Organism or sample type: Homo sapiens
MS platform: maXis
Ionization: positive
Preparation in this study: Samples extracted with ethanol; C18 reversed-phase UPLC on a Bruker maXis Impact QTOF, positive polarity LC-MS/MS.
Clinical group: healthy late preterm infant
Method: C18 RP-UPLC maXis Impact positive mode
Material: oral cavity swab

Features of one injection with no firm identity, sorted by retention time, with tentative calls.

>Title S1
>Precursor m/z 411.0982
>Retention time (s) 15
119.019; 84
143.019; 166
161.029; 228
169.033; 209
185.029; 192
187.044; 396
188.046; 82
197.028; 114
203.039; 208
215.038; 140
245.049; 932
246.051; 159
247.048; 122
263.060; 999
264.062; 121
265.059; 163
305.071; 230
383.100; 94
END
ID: Ranked ion formulas (unconfirmed): C16H19N4O7S+ (100% of fragment height); C15H25O9P2+ (100% of fragment height).

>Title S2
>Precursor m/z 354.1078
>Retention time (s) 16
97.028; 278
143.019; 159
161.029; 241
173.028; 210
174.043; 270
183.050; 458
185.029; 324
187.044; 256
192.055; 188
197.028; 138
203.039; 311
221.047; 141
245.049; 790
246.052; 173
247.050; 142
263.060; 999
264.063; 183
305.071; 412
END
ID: Mass differences fit C6H10O5 to 192.055, C6H12O6 to 174.043.

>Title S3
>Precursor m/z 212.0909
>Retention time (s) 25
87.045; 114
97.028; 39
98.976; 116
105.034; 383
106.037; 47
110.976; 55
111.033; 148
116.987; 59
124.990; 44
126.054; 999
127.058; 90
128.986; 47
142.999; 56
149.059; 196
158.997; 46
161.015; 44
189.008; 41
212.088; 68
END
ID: The ion is C10H14NO4+. This scan alone may not settle the call.
Assigned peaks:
- 87.045 C4H7O2+ loss of C6H7NO2
- 105.034 C7H5O+ loss of C3H9NO3
- 126.054 C6H8NO2+ loss of C4H6O2
- 149.059 C9H9O2+ loss of CH5NO2
Candidates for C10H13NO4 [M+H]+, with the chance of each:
- 0.24 4-(3-hydroxy-2-methyl-4-oxo-1-pyridinyl)butanoic acid, Cc1c(O)c(=O)ccn1CCCC(=O)O
- 0.76 other

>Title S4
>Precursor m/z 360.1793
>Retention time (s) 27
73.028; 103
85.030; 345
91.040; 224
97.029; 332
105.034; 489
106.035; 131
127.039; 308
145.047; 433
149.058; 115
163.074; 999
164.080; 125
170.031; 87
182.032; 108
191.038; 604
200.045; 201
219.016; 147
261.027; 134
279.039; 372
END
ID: Best ion formula, uncertain: C20H26NO5+. This scan alone may not settle the call.
Assigned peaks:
- 73.028 C3H5O2+
- 85.030 C4H5O2+
- 91.040 C3H7O3+
- 97.029 C5H5O2+
- 105.034 C7H5O+
- 127.039 C6H7O3+
- 149.058 C9H9O2+
- 163.074 C10H11O2+ loss of C10H15NO3

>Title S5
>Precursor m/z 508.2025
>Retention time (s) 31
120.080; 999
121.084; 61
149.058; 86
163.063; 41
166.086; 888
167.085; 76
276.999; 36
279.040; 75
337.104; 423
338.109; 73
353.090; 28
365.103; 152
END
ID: Best ion formula, uncertain: C21H34NO13+. Another ion of the same compound would help confirm this.
Assigned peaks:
- 120.080 C8H10N+
- 149.058 C9H9O2+
- 166.086 C9H12NO2+
- 167.085 C13H11+

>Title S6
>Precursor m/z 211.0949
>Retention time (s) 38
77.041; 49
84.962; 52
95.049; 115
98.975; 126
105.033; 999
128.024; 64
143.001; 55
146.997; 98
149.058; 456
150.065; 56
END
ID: [M+H]+ of C11H14O4, probably 2-(2-Hydroxyethoxy)ethyl benzoate, O=C(OCCOCCO)c1ccccc1. Class: Benzene and substituted derivatives.
Assigned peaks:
- 95.049 C6H7O+ loss of C5H8O3
- 105.033 C7H5O+ benzoyl
- 149.058 C9H9O2+ (piece *CCOC(=O)c1ccccc1)
Candidates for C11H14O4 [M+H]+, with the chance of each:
- 0.73 2-(2-Hydroxyethoxy)ethyl benzoate, O=C(OCCOCCO)c1ccccc1
- 0.27 other

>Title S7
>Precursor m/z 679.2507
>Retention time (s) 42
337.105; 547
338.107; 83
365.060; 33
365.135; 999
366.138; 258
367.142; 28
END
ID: Ranked ion formulas (unconfirmed): C40H39O10+ (97% of fragment height).

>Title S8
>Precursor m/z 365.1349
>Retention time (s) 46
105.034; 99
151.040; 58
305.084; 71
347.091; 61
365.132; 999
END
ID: C20H22NaO5+; most likely C20H22O5 as [M+Na]+. No structure assigned. Another ion of the same compound would help confirm this.
Assigned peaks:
- 105.034 C7H5O+
- 151.040 C8H7O3+
- 365.132 C20H22NaO5+ (precursor)

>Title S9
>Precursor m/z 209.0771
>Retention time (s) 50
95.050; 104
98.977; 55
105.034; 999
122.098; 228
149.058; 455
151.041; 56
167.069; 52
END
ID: Best ion formula, uncertain: C9H14NaO4+. This scan alone may not settle the call.
Assigned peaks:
- 95.050 C6H7O+ loss of C3H7NaO3
- 105.034 C7H5O+ loss of C2H9NaO3
- 149.058 C7H10NaO2+ loss of C2H4O2
- 167.069 C7H12NaO3+ loss of C2H2O

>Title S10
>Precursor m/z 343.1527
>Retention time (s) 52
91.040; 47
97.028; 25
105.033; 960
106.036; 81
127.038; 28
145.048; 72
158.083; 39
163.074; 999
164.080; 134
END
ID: [M+H]+ of C20H22O5; best candidate, uncertain: Di(propylene glycol) dibenzoate, CC(COCC(C)OC(=O)c1ccccc1)OC(=O)c1ccccc1. Class: Benzene and substituted derivatives.
Assigned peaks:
- 91.040 C3H7O3+
- 105.033 C7H5O+
- 145.048 C6H9O4+ loss of C14H14O
- 163.074 C10H11O2+ loss of C10H12O3
Candidates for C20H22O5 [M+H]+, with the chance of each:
- 0.60 Di(propylene glycol) dibenzoate, CC(COCC(C)OC(=O)c1ccccc1)OC(=O)c1ccccc1
- 0.11 2-(2-benzoyloxypropoxy)propyl benzoate, CC(COC(=O)c1ccccc1)OCC(C)OC(=O)c1ccccc1
- 0.10 3-(3-benzoyloxypropoxy)propyl benzoate, O=C(OCCCOCCCOC(=O)c1ccccc1)c1ccccc1
- 0.09 2-(1-benzoyloxypropan-2-yloxy)propyl benzoate, CC(COC(=O)c1ccccc1)OC(C)COC(=O)c1ccccc1
- 0.10 other

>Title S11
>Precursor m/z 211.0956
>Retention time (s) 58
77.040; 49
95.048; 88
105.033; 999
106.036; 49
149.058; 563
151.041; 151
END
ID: [M+H]+ of C11H14O4, probably 2-(2-Hydroxyethoxy)ethyl benzoate, O=C(OCCOCCO)c1ccccc1.
Assigned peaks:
- 77.040 C6H5+ phenyl
- 95.048 C6H7O+ loss of C5H8O3
- 105.033 C7H5O+ benzoyl
- 149.058 C9H9O2+ (piece *CCOC(=O)c1ccccc1)
- 151.041 C8H7O3+ loss of C3H8O
Candidates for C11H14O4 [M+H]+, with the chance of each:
- 0.74 2-(2-Hydroxyethoxy)ethyl benzoate, O=C(OCCOCCO)c1ccccc1
- 0.26 other

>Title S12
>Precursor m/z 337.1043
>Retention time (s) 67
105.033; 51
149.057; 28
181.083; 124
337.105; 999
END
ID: Best ion formula, uncertain: C18H18NaO5+. Another ion of the same compound would help confirm this.

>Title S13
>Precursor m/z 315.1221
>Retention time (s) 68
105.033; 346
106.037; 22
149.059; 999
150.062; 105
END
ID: [M+H]+ of C18H18O5; best candidate, uncertain: Diethylene glycol dibenzoate, O=C(OCCOCCOC(=O)c1ccccc1)c1ccccc1.
Assigned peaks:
- 105.033 C7H5O+
- 149.059 C9H9O2+ loss of C9H10O3
Candidates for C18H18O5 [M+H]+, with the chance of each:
- 0.56 Diethylene glycol dibenzoate, O=C(OCCOCCOC(=O)c1ccccc1)c1ccccc1
- 0.44 other

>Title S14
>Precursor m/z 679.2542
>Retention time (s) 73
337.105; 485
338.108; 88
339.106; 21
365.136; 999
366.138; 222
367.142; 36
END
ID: Ranked ion formulas (unconfirmed): C40H39O10+ (93% of fragment height); C33H43O15+ (96% of fragment height).

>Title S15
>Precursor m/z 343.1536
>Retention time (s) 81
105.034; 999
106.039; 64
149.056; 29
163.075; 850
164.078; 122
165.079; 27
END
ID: [M+H]+ of C20H22O5; best candidate, uncertain: Di(propylene glycol) dibenzoate, CC(COCC(C)OC(=O)c1ccccc1)OC(=O)c1ccccc1.
Assigned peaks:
- 105.034 C7H5O+
- 163.075 C10H11O2+ loss of C10H12O3
Candidates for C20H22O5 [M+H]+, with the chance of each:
- 0.61 Di(propylene glycol) dibenzoate, CC(COCC(C)OC(=O)c1ccccc1)OC(=O)c1ccccc1
- 0.11 2-(2-benzoyloxypropoxy)propyl benzoate, CC(COC(=O)c1ccccc1)OCC(C)OC(=O)c1ccccc1
- 0.10 3-(3-benzoyloxypropoxy)propyl benzoate, O=C(OCCCOCCCOC(=O)c1ccccc1)c1ccccc1
- 0.09 2-(1-benzoyloxypropan-2-yloxy)propyl benzoate, CC(COC(=O)c1ccccc1)OC(C)COC(=O)c1ccccc1
- 0.09 other

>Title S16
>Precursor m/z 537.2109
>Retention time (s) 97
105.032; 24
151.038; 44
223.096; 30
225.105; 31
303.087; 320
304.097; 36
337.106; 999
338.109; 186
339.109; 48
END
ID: Ranked ion formulas (unconfirmed): C23H38O12P+ (100% of fragment height).

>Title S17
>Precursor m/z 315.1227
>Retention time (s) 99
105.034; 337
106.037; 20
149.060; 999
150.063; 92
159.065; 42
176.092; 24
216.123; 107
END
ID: [M+H]+ of C18H18O5; best candidate, uncertain: Diethylene glycol dibenzoate, O=C(OCCOCCOC(=O)c1ccccc1)c1ccccc1.
Assigned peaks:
- 105.034 C7H5O+
- 149.060 C9H9O2+ loss of C9H10O3
- 159.065 C7H11O4+ loss of C11H8O
Candidates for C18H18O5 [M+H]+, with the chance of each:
- 0.56 Diethylene glycol dibenzoate, O=C(OCCOCCOC(=O)c1ccccc1)c1ccccc1
- 0.44 other

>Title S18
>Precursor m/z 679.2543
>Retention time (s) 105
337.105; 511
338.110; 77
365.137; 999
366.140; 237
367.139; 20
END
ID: Ranked ion formulas (unconfirmed): C40H39O10+ (100% of fragment height).

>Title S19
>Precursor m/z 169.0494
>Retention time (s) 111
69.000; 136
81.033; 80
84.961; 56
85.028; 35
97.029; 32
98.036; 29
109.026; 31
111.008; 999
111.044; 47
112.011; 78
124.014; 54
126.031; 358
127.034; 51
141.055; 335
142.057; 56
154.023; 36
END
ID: [M+H]+ of C8H8O4; best candidate, uncertain: 2,6-Dimethoxyquinone, COC1=CC(=O)C=C(OC)C1=O. Class: Organooxygen compounds.
Assigned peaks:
- 81.033 C5H5O+ loss of C3H4O3
- 111.008 C5H3O3+ loss of C3H6O
- 111.044 C6H7O2+ loss of C2H2O2
- 141.055 C7H9O3+ loss of CO
Candidates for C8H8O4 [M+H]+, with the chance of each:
- 0.60 2,6-Dimethoxyquinone, COC1=CC(=O)C=C(OC)C1=O
- 0.14 2,5-Dimethoxy-1,4-benzoquinone, COC1=CC(=O)C(OC)=CC1=O
- 0.05 4,5-dimethoxycyclohexa-3,5-diene-1,2-dione, COC1=CC(=O)C(=O)C=C1OC
- 0.04 3,5-dimethoxycyclohexa-3,5-diene-1,2-dione, COC1=CC(=O)C(=O)C(OC)=C1
- 0.17 other

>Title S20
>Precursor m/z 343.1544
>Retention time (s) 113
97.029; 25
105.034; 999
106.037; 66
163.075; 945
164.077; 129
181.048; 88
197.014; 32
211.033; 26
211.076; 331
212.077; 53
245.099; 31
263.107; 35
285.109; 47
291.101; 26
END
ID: [M+H]+ of C20H22O5; best candidate, uncertain: Di(propylene glycol) dibenzoate, CC(COCC(C)OC(=O)c1ccccc1)OC(=O)c1ccccc1. Class: Benzene and substituted derivatives.
Assigned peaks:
- 105.034 C7H5O+
- 163.075 C10H11O2+ loss of C10H12O3
- 181.048 C9H9O4+ loss of C11H14O
- 211.076 C14H11O2+ loss of C6H12O3
- 285.109 C17H17O4+ loss of C3H6O
Candidates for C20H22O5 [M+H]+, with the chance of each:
- 0.59 Di(propylene glycol) dibenzoate, CC(COCC(C)OC(=O)c1ccccc1)OC(=O)c1ccccc1
- 0.11 2-(2-benzoyloxypropoxy)propyl benzoate, CC(COC(=O)c1ccccc1)OCC(C)OC(=O)c1ccccc1
- 0.10 3-(3-benzoyloxypropoxy)propyl benzoate, O=C(OCCCOCCCOC(=O)c1ccccc1)c1ccccc1
- 0.09 2-(1-benzoyloxypropan-2-yloxy)propyl benzoate, CC(COC(=O)c1ccccc1)OC(C)COC(=O)c1ccccc1
- 0.11 other

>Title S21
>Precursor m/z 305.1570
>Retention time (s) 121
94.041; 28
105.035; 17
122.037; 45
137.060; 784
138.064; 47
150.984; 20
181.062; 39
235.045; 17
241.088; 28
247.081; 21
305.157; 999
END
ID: [M+Na]+ of C12H26O7, probably Hexaethylene glycol, OCCOCCOCCOCCOCCOCCO. Another ion of the same compound would help confirm this.
Assigned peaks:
- 137.060 C8H9O2+ loss of C4H17NaO5
- 305.157 C12H26NaO7+ (precursor)

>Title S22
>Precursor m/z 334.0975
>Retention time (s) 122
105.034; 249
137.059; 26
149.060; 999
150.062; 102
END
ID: Unassigned.

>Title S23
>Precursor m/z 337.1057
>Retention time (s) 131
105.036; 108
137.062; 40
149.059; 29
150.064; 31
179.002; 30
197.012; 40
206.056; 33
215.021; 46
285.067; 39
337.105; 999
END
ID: Best ion formula, uncertain: C18H18NaO5+.

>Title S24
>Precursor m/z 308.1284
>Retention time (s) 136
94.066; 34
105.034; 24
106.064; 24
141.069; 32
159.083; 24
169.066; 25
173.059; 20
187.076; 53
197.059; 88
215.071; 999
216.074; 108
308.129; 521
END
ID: Ranked ion formulas (unconfirmed): C11H22N3O5S+ (100% of fragment height).

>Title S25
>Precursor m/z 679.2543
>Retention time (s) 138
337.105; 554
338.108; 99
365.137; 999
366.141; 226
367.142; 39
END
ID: Ranked ion formulas (unconfirmed): C40H39O10+ (100% of fragment height).
